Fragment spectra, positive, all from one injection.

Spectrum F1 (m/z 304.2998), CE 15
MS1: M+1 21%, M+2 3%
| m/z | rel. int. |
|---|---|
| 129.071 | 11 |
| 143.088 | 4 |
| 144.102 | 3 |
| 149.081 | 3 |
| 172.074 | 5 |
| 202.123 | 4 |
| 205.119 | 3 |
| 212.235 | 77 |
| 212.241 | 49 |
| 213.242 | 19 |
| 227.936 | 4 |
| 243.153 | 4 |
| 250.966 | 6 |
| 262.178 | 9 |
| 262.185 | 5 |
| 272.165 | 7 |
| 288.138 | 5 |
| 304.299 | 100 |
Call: Best ion formula, uncertain: C21H38N+. Retention 6.0 min.

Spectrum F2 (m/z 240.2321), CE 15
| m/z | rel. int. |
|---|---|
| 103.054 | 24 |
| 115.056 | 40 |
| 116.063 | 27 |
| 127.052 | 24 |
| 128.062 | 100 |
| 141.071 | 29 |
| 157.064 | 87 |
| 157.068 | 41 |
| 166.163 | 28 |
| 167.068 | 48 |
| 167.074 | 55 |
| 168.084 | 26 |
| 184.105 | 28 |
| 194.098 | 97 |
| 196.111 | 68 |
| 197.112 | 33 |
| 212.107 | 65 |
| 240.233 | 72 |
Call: No confident formula. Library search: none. The spectrum may be mixed. Retention 6.0 min.

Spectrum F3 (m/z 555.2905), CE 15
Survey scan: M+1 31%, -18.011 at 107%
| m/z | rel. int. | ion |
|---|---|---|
| 100.987 | 6 | C3HO4+ |
| 104.106 | 8 |  |
| 111.115 | 5 |  |
| 139.003 | 5 |  |
| 144.077 | 6 |  |
| 155.010 | 93 | C3H8O5P+ |
| 182.100 | 5 |  |
| 221.116 | 5 |  |
| 242.163 | 7 |  |
| 313.273 | 100 | C19H37O3+ |
| 314.273 | 12 |  |
| 314.282 | 14 |  |
| 315.285 | 7 |  |
| 393.237 | 5 |  |
| 477.232 | 8 |  |
| 496.292 | 7 |  |
| 503.193 | 7 |  |
| 513.818 | 10 |  |
Call: Tentatively the lipid LPI 16:0 (C25H49O12P, [M+H-H2O]+). Estimated probability 0.59. Retention 6.1 min.

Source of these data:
Mass spectrometer: Waters SYNAPT G2-S
